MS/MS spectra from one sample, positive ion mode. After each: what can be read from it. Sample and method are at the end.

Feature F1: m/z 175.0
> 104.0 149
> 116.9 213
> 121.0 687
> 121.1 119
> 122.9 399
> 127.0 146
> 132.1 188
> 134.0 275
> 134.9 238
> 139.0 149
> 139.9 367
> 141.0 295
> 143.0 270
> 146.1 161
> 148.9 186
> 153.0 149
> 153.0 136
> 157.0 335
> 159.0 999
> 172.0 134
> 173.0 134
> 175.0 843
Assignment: Reads as inorganic or metal-containing ion. This scan alone may not settle the call. Observed at 223 s.

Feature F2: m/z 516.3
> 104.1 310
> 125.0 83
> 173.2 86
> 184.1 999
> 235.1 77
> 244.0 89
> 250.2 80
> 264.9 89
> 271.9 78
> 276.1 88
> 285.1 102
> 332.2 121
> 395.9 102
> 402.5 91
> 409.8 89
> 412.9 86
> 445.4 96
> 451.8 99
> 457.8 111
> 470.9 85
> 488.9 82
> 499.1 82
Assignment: Tentative composition C26H47NO7P+. Observed at 337 s.

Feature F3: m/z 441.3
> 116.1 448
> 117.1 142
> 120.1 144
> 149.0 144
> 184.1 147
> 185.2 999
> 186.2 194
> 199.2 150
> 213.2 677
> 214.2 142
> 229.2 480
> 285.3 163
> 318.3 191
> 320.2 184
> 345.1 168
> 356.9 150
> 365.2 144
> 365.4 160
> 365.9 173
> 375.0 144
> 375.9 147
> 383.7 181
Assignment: The ion is C22H41N4O5+. This scan alone may not settle the call. Observed at 209 s.

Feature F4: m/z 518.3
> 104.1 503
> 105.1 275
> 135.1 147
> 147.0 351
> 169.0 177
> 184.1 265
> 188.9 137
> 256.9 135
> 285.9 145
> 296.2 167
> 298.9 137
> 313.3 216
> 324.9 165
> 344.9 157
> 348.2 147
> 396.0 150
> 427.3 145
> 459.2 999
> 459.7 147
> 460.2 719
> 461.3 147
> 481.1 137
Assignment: Tentatively the lipid LPC 16:0 (C24H50NO7P, [M+Na]+). Observed at 377 s.

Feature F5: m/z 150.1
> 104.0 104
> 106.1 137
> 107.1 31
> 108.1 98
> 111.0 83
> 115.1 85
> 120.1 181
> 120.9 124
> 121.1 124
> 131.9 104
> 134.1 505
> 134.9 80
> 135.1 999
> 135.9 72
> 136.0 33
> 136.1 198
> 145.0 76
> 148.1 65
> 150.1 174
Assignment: Tentative composition C10H16N+. This scan alone may not settle the call. Observed at 201 s.

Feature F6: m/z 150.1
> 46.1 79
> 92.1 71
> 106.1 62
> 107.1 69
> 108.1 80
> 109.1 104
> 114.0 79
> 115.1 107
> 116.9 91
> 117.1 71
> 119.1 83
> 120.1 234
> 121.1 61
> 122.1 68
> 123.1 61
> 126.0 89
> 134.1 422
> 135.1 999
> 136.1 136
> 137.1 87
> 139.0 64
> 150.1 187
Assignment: Tentative composition C10H16N+. This scan alone may not settle the call. Observed at 231 s.

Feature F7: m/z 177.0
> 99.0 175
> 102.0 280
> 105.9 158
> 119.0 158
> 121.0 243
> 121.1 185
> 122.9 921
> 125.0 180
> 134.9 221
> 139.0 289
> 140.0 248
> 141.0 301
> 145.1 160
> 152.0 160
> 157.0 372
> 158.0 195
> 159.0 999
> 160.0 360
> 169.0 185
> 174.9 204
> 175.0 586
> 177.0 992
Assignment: Reads as inorganic or metal-containing ion. Observed at 215 s.

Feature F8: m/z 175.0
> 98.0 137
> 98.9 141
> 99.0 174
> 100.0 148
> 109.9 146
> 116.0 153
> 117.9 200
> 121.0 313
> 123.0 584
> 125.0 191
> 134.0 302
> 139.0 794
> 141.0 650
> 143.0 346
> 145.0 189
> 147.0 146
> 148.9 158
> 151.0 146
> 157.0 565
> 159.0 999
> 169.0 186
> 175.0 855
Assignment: Reads as inorganic or metal-containing ion. This scan alone may not settle the call. Observed at 68 s.

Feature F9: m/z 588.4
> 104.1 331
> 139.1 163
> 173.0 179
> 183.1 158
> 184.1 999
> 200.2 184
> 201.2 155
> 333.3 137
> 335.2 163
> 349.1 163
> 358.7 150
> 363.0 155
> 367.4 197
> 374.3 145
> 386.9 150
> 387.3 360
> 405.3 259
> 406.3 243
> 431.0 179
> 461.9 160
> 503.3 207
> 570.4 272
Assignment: Tentatively the lipid PC 22:3 (C30H54NO8P, [M+H]+). This scan alone may not settle the call. Observed at 337 s.

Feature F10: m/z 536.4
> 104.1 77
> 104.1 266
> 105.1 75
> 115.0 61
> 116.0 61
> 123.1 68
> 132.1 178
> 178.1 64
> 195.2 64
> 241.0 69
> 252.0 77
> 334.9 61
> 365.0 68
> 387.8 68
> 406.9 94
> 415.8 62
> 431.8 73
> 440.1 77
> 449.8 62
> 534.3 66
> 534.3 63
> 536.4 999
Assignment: Tentative composition C30H50NO7+. This scan alone may not settle the call. Observed at 359 s.

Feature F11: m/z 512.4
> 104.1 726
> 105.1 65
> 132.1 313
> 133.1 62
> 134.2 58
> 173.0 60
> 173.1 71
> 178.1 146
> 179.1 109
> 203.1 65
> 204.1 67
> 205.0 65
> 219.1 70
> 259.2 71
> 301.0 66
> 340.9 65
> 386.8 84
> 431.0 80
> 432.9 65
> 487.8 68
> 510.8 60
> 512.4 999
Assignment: Likely LDGCC 18:3, CCC=CCC=CCC=CCCCCCCCC(=O)OCC(O)COC(OCC[N+](C)(C)C)C(=O)[O-] or a close isomer (C28H49NO7, [M+H]+). Observed at 352 s.
Ranked candidates for C28H49NO7 [M+H]+: LDGCC 18:3, CCC=CCC=CCC=CCCCCCCCC(=O)OCC(O)COC(OCC[N+](C)(C)C)C(=O)[O-], p=19%; other, p=81%

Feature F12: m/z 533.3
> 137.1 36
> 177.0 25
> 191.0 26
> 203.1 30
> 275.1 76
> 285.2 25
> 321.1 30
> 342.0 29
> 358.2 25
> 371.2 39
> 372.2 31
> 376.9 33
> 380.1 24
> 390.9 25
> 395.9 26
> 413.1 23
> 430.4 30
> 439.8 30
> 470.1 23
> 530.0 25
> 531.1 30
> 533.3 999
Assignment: Tentative composition C27H42NaO9+. Observed at 345 s.

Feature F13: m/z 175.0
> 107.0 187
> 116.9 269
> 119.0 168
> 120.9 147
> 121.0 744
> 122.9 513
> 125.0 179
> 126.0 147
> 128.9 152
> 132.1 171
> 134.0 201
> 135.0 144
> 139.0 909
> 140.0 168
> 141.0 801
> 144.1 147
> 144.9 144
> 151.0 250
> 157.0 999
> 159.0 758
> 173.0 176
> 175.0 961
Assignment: Reads as inorganic or metal-containing ion. Observed at 146 s.

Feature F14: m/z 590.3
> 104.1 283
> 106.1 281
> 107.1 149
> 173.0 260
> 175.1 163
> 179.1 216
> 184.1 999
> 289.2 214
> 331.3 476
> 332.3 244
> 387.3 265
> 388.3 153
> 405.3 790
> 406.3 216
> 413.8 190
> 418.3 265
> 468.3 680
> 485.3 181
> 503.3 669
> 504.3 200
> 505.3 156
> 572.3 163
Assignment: Tentative composition C28H49NO10P+. This scan alone may not settle the call. Observed at 334 s.
Ranked candidates for C28H48NO10P [M+H]+: CCCCCc1oc(C=CCCCCCCCCC(=O)OCC(O)COP(=O)(O)OCC(N)C(=O)O)c(C)c1C (in silico), p=10%; other, p=90%

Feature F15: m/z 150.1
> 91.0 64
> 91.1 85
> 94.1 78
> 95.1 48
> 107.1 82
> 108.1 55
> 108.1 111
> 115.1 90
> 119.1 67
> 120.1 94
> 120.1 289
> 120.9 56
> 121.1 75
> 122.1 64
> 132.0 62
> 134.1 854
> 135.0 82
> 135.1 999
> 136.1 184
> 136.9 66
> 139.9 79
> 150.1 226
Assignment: Tentative composition C10H16N+. This scan alone may not settle the call. Observed at 170 s.

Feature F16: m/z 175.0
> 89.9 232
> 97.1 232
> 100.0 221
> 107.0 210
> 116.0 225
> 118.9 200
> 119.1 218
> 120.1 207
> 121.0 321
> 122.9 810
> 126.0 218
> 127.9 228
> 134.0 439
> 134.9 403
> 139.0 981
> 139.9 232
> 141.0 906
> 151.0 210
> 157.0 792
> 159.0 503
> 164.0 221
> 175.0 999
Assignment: Reads as inorganic or metal-containing ion. This scan alone may not settle the call. Observed at 261 s.

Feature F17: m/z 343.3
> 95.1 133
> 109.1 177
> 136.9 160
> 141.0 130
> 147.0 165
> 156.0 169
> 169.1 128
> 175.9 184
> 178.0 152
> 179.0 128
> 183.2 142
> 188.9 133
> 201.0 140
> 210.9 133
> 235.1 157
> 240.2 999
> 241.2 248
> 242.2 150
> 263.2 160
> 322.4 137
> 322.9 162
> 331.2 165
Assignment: Tentative composition C19H39N2O3+. Observed at 305 s.

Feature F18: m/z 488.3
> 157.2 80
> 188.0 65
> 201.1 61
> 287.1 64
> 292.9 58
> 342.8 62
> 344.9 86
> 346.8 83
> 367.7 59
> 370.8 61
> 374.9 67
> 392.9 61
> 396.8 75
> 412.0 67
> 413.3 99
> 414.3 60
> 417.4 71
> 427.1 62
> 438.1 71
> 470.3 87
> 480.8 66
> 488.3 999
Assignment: Tentative composition C26H43NNaO6+. This scan alone may not settle the call. Observed at 285 s.

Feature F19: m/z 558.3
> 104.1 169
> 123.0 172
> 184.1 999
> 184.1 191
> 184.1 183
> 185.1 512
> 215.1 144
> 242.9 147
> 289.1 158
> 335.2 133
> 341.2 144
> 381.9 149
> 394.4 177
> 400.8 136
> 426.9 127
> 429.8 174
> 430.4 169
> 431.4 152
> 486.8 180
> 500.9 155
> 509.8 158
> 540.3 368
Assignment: Tentative composition C28H49NO8P+. This scan alone may not settle the call. Observed at 313 s.

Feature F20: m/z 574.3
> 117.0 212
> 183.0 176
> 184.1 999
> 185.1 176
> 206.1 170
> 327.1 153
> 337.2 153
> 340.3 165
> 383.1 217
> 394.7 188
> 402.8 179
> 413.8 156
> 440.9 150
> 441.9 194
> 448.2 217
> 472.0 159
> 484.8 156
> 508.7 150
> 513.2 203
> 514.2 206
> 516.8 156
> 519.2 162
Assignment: Tentative composition C28H49NO9P+. This scan alone may not settle the call. Observed at 313 s.

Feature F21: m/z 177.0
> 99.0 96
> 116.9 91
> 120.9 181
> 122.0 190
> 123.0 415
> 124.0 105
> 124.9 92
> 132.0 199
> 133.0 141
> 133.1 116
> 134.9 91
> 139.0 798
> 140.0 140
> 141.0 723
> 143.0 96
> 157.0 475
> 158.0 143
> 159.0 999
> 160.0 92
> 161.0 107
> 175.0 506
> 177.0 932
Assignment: Reads as inorganic or metal-containing ion. This scan alone may not settle the call. Observed at 140 s.

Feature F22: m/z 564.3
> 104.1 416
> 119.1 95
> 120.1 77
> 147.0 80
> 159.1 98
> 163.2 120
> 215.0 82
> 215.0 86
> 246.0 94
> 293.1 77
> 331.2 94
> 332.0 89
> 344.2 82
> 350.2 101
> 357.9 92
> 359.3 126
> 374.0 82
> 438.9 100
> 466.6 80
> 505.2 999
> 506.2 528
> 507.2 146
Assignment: Tentatively the lipid LPC 20:5 (C28H48NO7P, [M+Na]+). Observed at 351 s.

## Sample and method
Sample origin: Acropora yongei
MS platform: maXis
Method: C18 UPLC, positive ESI, maXis Q-TOF
Extract: 70% methanol
Material: coral tissue extract
Title: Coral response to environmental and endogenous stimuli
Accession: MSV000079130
